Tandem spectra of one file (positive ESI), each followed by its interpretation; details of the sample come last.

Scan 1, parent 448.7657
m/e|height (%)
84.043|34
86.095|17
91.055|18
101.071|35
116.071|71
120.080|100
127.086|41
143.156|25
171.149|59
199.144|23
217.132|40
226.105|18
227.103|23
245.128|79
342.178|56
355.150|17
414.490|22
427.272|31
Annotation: Small ions: 171.149 C9H19N2O+, 120.080 C8H10N+, 116.071 C5H10NO2+, 101.071 C4H9N2O+, 86.095 C5H12N+. Often a marker: 120.080 (phenylalanine immonium), 86.095 (leucine or isoleucine immonium); isomers are possible. No confident formula. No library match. Elutes at 178 s.

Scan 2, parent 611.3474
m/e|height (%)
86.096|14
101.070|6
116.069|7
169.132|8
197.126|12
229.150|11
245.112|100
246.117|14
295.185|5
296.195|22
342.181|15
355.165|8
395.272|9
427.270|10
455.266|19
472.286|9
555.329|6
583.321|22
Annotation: Small ions: 116.069 C5H10NO2+, 101.070 C4H9N2O+, 86.096 C5H12N+. No confident formula. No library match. Elutes at 193 s.

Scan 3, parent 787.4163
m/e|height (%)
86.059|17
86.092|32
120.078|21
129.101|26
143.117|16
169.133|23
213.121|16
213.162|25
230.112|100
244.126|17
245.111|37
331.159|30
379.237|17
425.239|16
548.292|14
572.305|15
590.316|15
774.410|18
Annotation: Small ions: 169.133 C9H17N2O+, 86.059 C4H8NO+. No confident formula. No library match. Elutes at 192 s.

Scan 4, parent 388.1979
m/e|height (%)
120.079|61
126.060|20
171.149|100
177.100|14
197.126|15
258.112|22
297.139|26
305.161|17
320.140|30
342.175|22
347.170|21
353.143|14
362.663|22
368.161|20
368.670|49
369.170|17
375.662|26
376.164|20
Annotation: Small ions: 171.149 C9H19N2O+, 120.079 C8H10N+. Often a marker: 120.079 (phenylalanine immonium); isomers are possible. No confident formula. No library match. Elutes at 187 s.

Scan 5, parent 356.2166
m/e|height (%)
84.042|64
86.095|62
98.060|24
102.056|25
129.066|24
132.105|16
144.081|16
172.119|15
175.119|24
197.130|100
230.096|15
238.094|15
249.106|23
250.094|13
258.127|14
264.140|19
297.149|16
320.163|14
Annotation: Tentative composition C17H30N3O5+. This scan alone may not settle the call. Elutes at 177 s.

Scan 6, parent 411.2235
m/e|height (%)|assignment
84.044|15|C4H6NO+
86.095|20|
102.054|21|C4H8NO2+
116.071|14|C5H10NO2+
120.078|11|
129.063|11|
155.081|25|C7H11N2O2+
169.132|100|C9H17N2O+
170.136|18|
195.074|22|C9H11N2O3+
197.124|20|C5H17N4O4+
213.086|14|C9H13N2O4+
215.138|45|C10H19N2O3+
254.148|12|C12H20N3O3+
272.159|18|C12H22N3O4+
292.125|12|
367.236|15|
409.210|12|
Annotation: Tentative composition C19H31N4O6+. This scan alone may not settle the call. (p = 0.77). Elutes at 176 s.

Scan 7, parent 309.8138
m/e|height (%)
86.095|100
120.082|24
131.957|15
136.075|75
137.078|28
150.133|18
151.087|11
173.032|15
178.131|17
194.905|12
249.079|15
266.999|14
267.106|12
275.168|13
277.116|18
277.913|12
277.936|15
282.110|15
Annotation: Small ions: 86.095 C5H12N+. Often a marker: 86.095 (leucine or isoleucine immonium); isomers are possible. No confident formula. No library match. Elutes at 189 s.

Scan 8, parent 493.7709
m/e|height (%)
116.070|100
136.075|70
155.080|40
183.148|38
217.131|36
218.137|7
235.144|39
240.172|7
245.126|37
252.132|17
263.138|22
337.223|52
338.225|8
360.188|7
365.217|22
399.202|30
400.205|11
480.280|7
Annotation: Small ions: 116.070 C5H10NO2+. No confident formula. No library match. Elutes at 188 s.

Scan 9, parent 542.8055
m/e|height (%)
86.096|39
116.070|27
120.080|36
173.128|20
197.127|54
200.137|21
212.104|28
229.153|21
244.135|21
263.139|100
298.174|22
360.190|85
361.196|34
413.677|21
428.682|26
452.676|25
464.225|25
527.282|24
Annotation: Small ions: 120.080 C8H10N+, 116.070 C5H10NO2+, 86.096 C5H12N+. Often a marker: 120.080 (phenylalanine immonium), 86.096 (leucine or isoleucine immonium); isomers are possible. No confident formula. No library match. Elutes at 180 s.

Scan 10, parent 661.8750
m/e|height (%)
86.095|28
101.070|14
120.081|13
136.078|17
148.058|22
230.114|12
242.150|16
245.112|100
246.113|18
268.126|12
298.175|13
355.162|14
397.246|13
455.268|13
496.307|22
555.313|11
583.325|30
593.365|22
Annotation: Small ions: 101.070 C4H9N2O+, 86.095 C5H12N+. Often a marker: 86.095 (leucine or isoleucine immonium); isomers are possible. No confident formula. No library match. Elutes at 193 s.

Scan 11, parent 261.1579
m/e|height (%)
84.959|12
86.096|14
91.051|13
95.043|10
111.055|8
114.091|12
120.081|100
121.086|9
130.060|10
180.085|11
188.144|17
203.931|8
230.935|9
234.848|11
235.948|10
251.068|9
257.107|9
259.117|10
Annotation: Small ions: 120.081 C8H10N+, 114.091 C6H12NO+, 111.055 C5H7N2O+, 86.096 C5H12N+. Often a marker: 120.081 (phenylalanine immonium); isomers are possible. No confident formula. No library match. Elutes at 195 s.

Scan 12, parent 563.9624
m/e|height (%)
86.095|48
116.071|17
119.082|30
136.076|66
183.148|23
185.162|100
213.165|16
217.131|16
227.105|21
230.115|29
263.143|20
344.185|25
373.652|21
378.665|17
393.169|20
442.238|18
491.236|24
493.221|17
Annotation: Small ions: 116.071 C5H10NO2+, 86.095 C5H12N+. Often a marker: 86.095 (leucine or isoleucine immonium); isomers are possible. No confident formula. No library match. Elutes at 201 s.

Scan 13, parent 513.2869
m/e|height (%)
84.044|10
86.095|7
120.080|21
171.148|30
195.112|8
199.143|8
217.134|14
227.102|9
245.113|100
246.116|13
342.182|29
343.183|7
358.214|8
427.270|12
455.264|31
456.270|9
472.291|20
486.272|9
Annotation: Small ions: 120.080 C8H10N+, 86.095 C5H12N+, 84.044 C4H6NO+. Often a marker: 120.080 (phenylalanine immonium); isomers are possible. No confident formula. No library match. Elutes at 173 s.

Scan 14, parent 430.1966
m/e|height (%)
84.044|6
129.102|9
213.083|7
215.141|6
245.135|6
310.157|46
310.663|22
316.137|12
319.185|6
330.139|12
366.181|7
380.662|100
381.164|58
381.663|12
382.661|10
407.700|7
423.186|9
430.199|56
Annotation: Small ions: 129.102 C6H13N2O+, 84.044 C4H6NO+. No confident formula. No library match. Elutes at 175 s.

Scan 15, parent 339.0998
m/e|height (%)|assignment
86.094|14|
100.021|46|C4H6NS+
101.022|25|C4H5O3+
105.001|10|
111.043|10|C6H7O2+
120.079|15|
121.084|10|
138.066|10|
146.026|100|C5H8NO2S+
147.028|22|
166.055|10|C8H10N2S+•
179.078|11|
210.115|11|C14H14N2+•
226.116|14|
235.949|15|
277.125|11|
279.077|9|C13H15N2O3S+ (loss of C2H4O2)
337.104|10|
Annotation: Tentative composition C15H19N2O5S+. This scan alone may not settle the call. (p = 0.79). Elutes at 177 s.

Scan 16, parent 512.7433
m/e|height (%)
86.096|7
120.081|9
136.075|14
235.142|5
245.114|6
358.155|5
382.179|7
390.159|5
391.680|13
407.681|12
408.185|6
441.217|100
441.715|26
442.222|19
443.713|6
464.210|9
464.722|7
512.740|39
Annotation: Small ions: 136.075 C8H10NO+, 86.096 C5H12N+. No confident formula. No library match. Elutes at 191 s.

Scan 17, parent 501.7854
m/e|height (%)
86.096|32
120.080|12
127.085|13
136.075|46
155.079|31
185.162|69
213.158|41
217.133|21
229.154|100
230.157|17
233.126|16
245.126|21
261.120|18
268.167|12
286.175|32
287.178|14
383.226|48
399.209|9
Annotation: Small ions: 136.075 C8H10NO+, 120.080 C8H10N+, 86.096 C5H12N+. Often a marker: 136.075 (tyrosine immonium), 86.096 (leucine or isoleucine immonium); isomers are possible. No confident formula. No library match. Elutes at 199 s.

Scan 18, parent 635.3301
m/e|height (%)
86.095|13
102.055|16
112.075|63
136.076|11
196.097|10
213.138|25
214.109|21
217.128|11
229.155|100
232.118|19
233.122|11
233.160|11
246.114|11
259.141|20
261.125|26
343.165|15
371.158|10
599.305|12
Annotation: Losses from the precursor: 2 H2O to 599.305. Small ions: 136.076 C8H10NO+, 102.055 C4H8NO2+. No confident formula. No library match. Elutes at 190 s.

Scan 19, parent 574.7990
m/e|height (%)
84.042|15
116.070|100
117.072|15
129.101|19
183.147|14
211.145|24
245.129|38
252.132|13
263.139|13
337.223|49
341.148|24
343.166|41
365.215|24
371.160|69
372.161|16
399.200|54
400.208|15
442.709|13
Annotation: Small ions: 116.070 C5H10NO2+. No confident formula. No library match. Elutes at 181 s.

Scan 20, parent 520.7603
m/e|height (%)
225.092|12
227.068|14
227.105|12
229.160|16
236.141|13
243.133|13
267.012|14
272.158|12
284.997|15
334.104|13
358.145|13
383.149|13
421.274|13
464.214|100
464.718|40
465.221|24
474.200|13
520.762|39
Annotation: No confident formula. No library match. Elutes at 199 s.

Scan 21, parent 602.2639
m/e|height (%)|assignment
84.044|8|C4H6NO+
110.069|7|
116.070|22|C5H10NO2+
120.077|13|
129.100|8|
136.073|7|
167.080|13|C8H11N2O2+
197.136|9|C12H21S+
201.110|6|C10H17O4+
212.101|7|C9H14N3O3+
217.086|6|
217.133|100|C13H17N2O+
218.132|13|C9H20N3OS+
245.129|35|
263.133|9|C9H19N4O5+
277.169|6|
337.225|9|
340.129|30|
Annotation: Likely formula C29H39N5O7S ([M+H]+, ion C29H40N5O7S+). This scan alone may not settle the call. (p = 0.88). Elutes at 191 s.
Candidates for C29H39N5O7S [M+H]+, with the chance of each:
- CSCCC(NC(=O)C1CCC(=O)N1)C(=O)N1CCCC1C(=O)NC(Cc1ccccc1)C(=O)N1CCCC1C(=O)O (in silico) 0.18
- not listed 0.82

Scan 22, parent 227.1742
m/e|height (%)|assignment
82.069|8|
84.935|10|
86.095|100|C5H12N+
93.998|8|
98.094|6|
101.947|7|
113.034|8|C4H5N2O2+
114.090|33|C6H12NO+
115.032|7|
140.105|8|C8H14NO+ (loss of C4H9NO)
140.925|9|
152.126|9|
154.157|68|
176.975|9|
179.990|7|
182.153|19|C11H20NO+ (loss of CH3NO)
199.179|28|C11H23N2O+ (loss of CO)
227.170|12|
Annotation: Likely formula C12H22N2O2 ([M+H]+, ion C12H23N2O2+). Class: Carboxylic acids and derivatives. This scan alone may not settle the call. (p = 0.87). Elutes at 191 s.
Candidates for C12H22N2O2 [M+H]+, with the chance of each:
- Cyclo(L-leucyl-leucyl), CC(C)CC1NC(=O)C(CC(C)C)NC1=O 0.27
- Cyclo-(Leu-Ile), CCC(C)C1N=C(O)C(CC(C)C)N=C1O 0.08
- cyclo(L-isoleucyl-isoleucyl), CCC(C)C1NC(=O)C(C(C)CC)NC1=O 0.05
- not listed 0.60

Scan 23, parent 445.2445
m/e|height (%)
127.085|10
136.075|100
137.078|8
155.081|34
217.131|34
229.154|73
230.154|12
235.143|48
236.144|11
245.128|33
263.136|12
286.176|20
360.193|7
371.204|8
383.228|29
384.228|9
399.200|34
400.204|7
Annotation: Losses from the precursor: C2H6O to 399.200. No confident formula. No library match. Elutes at 186 s.

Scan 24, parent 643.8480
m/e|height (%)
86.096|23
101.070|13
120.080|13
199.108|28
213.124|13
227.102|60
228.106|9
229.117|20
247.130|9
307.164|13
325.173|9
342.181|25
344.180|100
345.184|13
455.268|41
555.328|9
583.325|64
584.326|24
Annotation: Small ions: 120.080 C8H10N+, 101.070 C4H9N2O+, 86.096 C5H12N+. Often a marker: 86.096 (leucine or isoleucine immonium); isomers are possible. No confident formula. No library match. Elutes at 181 s.

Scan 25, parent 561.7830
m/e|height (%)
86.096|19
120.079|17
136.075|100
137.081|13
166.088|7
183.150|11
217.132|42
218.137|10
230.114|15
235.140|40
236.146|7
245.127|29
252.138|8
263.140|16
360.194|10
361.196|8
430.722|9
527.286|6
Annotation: Small ions: 120.079 C8H10N+, 86.096 C5H12N+. Often a marker: 120.079 (phenylalanine immonium), 86.096 (leucine or isoleucine immonium); isomers are possible. No confident formula. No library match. Elutes at 175 s.

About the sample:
Source: Cutibacterium acnes
Acquired on: maXis
Study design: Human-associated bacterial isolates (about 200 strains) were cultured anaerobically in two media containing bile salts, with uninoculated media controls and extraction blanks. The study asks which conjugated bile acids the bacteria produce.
Sample metadata: medium: reinforced clostridial medium with bile salts; strain: Propionibacterium acnes HL063PA1; material: bacterial culture; extract: methanol; method: polar C18 reverse phase, positive ESI, maXis Q-ToF; time: 72 h anaerobic incubation
Title: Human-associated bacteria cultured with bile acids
